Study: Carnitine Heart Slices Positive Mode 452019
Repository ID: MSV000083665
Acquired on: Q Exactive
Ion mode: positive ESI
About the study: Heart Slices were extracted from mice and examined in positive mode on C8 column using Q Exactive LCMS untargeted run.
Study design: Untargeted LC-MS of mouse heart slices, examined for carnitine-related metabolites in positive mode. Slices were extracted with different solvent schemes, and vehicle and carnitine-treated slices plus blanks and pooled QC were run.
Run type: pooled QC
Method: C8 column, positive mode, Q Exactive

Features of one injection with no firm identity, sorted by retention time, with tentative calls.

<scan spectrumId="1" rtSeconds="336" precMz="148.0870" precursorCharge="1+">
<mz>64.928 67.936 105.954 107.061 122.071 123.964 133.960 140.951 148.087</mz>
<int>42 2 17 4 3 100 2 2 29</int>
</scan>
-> Ion formula probably C8H10N3+. May be an in-source fragment. Much of the strong signal is not assigned to this ion.

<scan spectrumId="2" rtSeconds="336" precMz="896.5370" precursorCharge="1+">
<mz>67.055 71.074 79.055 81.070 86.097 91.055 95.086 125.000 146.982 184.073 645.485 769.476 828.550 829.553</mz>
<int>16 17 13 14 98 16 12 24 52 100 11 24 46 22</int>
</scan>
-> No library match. Formula: undetermined. Small ions: 95.086 C7H11+, 91.055 C7H7+, 86.097 C5H12N+, 81.070 C6H9+, 79.055 C6H7+, 67.055 C5H7+.

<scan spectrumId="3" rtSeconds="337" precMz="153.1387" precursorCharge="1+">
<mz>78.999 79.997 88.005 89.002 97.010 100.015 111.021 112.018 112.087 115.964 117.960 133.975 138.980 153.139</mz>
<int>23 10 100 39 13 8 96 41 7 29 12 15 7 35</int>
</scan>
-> Ion formula probably C9H17N2+. This scan alone may not settle the call. Much of the strong signal is not assigned to this ion.

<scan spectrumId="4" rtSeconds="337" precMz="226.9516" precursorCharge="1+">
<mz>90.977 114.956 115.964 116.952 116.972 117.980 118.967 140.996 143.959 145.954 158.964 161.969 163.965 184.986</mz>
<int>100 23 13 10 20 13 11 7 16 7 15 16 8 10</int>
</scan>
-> Reads as inorganic or metal-containing ion.

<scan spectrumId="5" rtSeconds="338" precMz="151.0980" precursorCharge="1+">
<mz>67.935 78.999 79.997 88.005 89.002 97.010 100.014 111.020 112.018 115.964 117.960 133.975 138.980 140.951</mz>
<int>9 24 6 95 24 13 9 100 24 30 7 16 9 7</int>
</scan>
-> Ion formula probably C7H11N4+. This scan alone may not settle the call. Much of the strong signal is not assigned to this ion.

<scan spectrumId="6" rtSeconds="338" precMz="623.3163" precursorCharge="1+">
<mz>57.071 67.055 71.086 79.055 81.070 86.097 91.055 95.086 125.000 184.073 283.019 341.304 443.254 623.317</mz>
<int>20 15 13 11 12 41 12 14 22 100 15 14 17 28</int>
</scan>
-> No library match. Formula: undetermined. Neutral losses: C6H12O6 to 443.254. Small ions: 95.086 C7H11+, 91.055 C7H7+, 86.097 C5H12N+, 81.070 C6H9+, 79.055 C6H7+, 71.086 C5H11+, 67.055 C5H7+, 57.071 C4H9+.

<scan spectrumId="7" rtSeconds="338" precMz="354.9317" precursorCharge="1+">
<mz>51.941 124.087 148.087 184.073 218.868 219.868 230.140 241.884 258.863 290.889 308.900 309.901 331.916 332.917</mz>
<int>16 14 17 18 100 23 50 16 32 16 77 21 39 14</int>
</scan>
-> Reads as inorganic or metal-containing ion.

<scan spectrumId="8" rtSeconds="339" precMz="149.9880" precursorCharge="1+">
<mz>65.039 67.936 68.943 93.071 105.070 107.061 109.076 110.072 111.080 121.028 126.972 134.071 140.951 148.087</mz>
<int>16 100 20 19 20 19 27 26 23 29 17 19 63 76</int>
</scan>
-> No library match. Formula: undetermined.

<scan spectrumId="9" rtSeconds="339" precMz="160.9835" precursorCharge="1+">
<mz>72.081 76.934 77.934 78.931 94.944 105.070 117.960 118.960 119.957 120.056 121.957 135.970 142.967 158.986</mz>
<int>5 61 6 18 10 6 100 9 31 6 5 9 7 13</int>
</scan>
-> Reads as inorganic or metal-containing ion.

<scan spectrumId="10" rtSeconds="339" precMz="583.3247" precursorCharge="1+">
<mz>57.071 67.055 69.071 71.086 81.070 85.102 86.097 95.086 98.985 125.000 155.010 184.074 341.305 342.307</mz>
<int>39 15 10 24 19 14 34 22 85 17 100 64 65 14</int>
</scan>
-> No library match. Formula: undetermined. Small ions: 95.086 C7H11+, 86.097 C5H12N+, 85.102 C6H13+, 81.070 C6H9+, 71.086 C5H11+, 69.071 C5H9+, 67.055 C5H7+, 57.071 C4H9+.

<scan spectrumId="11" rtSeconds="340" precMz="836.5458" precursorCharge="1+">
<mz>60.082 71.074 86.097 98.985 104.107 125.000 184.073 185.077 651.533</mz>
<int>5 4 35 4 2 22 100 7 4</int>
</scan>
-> Likely the lipid PS 40:6 (C46H78NO10P, [M+H]+). This scan alone may not settle the call.
Peak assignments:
- 60.082 C3H10N+
- 86.097 C5H12N+
- 125.000 C2H6O4P+
- 184.073 C5H15NO4P+

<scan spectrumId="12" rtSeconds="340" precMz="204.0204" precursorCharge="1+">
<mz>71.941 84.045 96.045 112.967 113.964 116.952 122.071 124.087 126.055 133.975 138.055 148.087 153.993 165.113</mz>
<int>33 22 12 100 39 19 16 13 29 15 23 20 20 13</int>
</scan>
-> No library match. Formula: undetermined.

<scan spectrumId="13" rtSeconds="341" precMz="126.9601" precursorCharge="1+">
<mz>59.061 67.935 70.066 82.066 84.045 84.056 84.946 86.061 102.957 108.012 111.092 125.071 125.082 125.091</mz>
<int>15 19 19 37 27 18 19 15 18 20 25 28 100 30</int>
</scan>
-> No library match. Formula: undetermined.

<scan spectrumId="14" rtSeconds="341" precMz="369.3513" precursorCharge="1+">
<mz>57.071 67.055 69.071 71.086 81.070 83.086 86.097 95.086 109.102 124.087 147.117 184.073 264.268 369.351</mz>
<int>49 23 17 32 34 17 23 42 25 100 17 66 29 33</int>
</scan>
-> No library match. Formula: undetermined. Small ions: 147.117 C11H15+, 124.087 C6H10N3+, 109.102 C8H13+, 95.086 C7H11+, 86.097 C5H12N+, 83.086 C6H11+, 81.070 C6H9+, 71.086 C5H11+, 69.071 C5H9+, 67.055 C5H7+, 57.071 C4H9+.

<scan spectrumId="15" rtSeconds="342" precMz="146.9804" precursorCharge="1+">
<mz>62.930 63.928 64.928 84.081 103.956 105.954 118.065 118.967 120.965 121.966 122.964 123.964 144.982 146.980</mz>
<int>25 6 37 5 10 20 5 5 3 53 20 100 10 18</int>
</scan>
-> Reads as inorganic or metal-containing ion.

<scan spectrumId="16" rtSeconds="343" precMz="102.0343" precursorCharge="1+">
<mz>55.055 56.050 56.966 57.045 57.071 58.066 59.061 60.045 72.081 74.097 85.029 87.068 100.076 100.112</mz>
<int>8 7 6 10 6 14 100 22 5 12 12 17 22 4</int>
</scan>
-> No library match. Formula: undetermined.

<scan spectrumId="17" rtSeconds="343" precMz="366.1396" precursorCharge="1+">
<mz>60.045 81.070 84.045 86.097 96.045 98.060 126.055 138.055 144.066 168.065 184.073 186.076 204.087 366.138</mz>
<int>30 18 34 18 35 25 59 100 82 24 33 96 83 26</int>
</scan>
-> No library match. Formula: undetermined. Neutral losses: C6H10O5 to 204.087, C6H12O6 to 186.076. Small ions: 144.066 C6H10NO3+, 98.060 C5H8NO+, 96.045 C5H6NO+, 86.097 C5H12N+, 84.045 C4H6NO+, 81.070 C6H9+, 60.045 C2H6NO+.

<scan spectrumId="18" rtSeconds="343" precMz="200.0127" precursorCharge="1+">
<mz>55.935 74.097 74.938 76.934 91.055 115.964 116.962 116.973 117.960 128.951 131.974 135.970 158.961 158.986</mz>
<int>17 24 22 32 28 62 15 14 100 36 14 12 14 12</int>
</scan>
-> Reads as inorganic or metal-containing ion.

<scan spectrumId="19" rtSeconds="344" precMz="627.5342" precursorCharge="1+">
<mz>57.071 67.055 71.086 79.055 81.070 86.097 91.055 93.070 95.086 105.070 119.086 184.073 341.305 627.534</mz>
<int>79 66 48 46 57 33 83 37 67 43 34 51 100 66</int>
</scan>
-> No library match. Formula: undetermined. Small ions: 119.086 C9H11+, 105.070 C8H9+, 95.086 C7H11+, 93.070 C7H9+, 91.055 C7H7+, 86.097 C5H12N+, 81.070 C6H9+, 79.055 C6H7+, 71.086 C5H11+, 67.055 C5H7+, 57.071 C4H9+.

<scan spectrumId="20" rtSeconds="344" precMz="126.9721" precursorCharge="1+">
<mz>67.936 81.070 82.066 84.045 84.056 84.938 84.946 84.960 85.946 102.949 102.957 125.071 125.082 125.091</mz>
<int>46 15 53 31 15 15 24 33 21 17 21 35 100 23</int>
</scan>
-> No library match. Formula: undetermined.

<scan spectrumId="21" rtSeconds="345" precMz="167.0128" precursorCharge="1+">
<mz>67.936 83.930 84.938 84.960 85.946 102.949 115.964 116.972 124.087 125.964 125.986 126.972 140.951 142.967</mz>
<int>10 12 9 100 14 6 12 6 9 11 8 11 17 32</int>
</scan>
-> Reads as inorganic or metal-containing ion.

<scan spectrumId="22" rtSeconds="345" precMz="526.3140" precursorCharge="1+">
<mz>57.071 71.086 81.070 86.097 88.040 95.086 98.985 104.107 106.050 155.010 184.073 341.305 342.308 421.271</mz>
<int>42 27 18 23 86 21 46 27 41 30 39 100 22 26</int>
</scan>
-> Tentatively the lipid LPS 18:0 (C24H48NO9P, [M+H]+).
Peak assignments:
- 57.071 C4H9+
- 71.086 C5H11+
- 81.070 C6H9+
- 86.097 C5H12N+
- 88.040 C3H6NO2+
- 95.086 C7H11+
- 98.985 H4O4P+
- 104.107 C5H14NO+
- 106.050 C3H8NO3+
- 155.010 C3H8O5P+
- 184.073 C5H15NO4P+
- 341.305 C21H41O3+ (C3H8NO6P lost)
- 421.271 C21H42O6P+ (C3H7NO3 lost)

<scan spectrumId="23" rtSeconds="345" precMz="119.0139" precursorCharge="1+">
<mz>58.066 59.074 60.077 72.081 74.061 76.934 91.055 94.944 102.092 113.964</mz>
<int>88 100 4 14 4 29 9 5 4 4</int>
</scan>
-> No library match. Formula: undetermined.

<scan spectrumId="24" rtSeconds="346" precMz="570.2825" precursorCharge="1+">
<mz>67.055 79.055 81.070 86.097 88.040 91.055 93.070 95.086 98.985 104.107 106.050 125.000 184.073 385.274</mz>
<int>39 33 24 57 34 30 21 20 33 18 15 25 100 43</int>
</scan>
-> Tentatively the lipid LPS 22:6 (C28H44NO9P, [M+H]+).
Peak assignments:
- 67.055 C5H7+
- 79.055 C6H7+
- 81.070 C6H9+
- 86.097 C5H12N+
- 88.040 C3H6NO2+
- 91.055 C7H7+
- 93.070 C7H9+
- 95.086 C7H11+
- 98.985 H4O4P+
- 104.107 C5H14NO+
- 106.050 C3H8NO3+
- 125.000 C2H6O4P+
- 184.073 C5H15NO4P+

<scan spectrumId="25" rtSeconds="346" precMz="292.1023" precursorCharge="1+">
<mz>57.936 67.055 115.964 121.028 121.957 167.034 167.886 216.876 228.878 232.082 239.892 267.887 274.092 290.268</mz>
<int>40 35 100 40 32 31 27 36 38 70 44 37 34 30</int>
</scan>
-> Ion C11H18NO8+, likely [M+H]+ of C11H17NO8; structure open. Much of the strong signal is not assigned to this ion.

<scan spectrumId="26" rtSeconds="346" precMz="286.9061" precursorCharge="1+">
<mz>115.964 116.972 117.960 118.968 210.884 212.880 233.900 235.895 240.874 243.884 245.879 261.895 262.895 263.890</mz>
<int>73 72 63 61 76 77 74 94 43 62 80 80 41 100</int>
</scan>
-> Reads as inorganic or metal-containing ion.

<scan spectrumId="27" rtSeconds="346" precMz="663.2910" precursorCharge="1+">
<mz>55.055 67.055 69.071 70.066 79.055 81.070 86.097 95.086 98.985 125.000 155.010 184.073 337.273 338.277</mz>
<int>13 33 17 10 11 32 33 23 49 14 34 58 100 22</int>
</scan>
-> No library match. Formula: undetermined. Small ions: 95.086 C7H11+, 86.097 C5H12N+, 81.070 C6H9+, 79.055 C6H7+, 70.066 C4H8N+, 69.071 C5H9+, 67.055 C5H7+, 55.055 C4H7+.

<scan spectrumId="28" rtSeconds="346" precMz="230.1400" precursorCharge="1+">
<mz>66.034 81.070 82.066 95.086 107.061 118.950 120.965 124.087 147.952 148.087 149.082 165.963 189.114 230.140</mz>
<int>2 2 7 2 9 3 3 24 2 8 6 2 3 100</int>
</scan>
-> Ion formula probably C12H16N5+. Likely class: Diazines.
Peak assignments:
- 66.034 C4H4N+ (C8H12N4 lost)
- 81.070 C6H9+ (C6H7N5 lost)
- 82.066 C5H8N+ (C7H8N4 lost)
- 95.086 C7H11+ (C5H5N5 lost)
- 107.061 C6H7N2+ (C6H9N3 lost)
- 124.087 C6H10N3+ (C6H6N2 lost)
- 148.087 C8H10N3+ (C4H6N2 lost)
- 149.082 C7H9N4+ (C5H7N lost)
- 189.114 C10H13N4+ (C2H3N lost)
- 230.140 C12H16N5+ precursor

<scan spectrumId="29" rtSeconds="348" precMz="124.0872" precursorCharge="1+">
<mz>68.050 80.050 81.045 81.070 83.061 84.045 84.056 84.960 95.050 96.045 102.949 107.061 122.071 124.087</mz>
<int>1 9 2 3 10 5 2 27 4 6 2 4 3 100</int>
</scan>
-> Composition C6H10N3+; not identified further. May be an in-source fragment.
